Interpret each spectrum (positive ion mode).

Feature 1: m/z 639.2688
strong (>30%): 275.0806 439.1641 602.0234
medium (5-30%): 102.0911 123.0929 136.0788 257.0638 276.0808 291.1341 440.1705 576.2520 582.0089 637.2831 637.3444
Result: Small ions: 123.0929 C7H11N2+. It comes off at 3.6 min.

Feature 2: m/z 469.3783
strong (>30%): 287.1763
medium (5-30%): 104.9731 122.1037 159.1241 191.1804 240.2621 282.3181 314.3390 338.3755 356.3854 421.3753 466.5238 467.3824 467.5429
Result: Precursor loses CH4S to 421.3753. Small ions: 159.1241 C6H15N4O+. It comes off at 9.4 min.

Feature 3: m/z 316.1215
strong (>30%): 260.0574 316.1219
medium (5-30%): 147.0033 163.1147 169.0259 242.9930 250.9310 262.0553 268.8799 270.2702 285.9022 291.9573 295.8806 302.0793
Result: Ion formula C17H19ClN3O+; adduct and structure open. A better scan would help confirm this. It comes off at 13.3 min.

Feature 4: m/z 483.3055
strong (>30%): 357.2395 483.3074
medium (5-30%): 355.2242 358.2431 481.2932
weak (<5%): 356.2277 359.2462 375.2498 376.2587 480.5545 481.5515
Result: Ion formula probably C28H44NaO5+. It comes off at 7.4 min.
Peak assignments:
  355.2242 C21H32NaO3+
  357.2395 C21H34NaO3+
  483.3074 C28H44NaO5+ precursor
Candidates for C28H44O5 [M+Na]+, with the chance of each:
  Chaxine D, CC(C)C(C)CCC(C)C1CCC2C(=CC(=O)OC3(C)CCC(O)CC3=O)C(=O)CCC21C, p=0.23
  not listed, p=0.77

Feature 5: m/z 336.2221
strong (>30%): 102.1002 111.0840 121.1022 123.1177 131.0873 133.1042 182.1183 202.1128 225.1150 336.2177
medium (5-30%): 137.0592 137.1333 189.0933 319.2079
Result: Small ions: 137.1333 C10H17+, 123.1177 C9H15+, 121.1022 C9H13+. It comes off at 5.6 min.

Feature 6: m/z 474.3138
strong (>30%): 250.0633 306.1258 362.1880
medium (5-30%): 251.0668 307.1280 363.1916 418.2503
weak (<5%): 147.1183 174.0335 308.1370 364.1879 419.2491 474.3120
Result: Ion formula probably C28H45NO3P+. It comes off at 7.8 min.
Peak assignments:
  250.0633 C12H13NO3P+
  306.1258 C16H21NO3P+
  362.1880 C20H29NO3P+
  418.2503 C24H37NO3P+ loss of C4H8
  474.3120 C28H45NO3P+ precursor
Candidates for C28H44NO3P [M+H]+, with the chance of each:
  CC(C)(C)c1ccc(OP(N)(=O)Oc2ccc(C(C)(C)C)cc2C(C)(C)C)c(C(C)(C)C)c1 (in silico), p=0.18
  not listed, p=0.82

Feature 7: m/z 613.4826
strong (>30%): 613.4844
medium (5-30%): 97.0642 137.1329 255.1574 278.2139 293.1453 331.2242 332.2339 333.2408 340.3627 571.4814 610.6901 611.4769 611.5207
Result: Small ions: 137.1329 C10H17+. It comes off at 10.1 min.

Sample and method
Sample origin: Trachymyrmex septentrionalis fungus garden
Instrument: maXis
Study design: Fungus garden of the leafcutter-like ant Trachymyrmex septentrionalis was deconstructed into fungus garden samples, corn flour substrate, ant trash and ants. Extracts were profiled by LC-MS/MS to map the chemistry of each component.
Extract: dichloromethane:methanol 2:1
Material: fungus garden
Method: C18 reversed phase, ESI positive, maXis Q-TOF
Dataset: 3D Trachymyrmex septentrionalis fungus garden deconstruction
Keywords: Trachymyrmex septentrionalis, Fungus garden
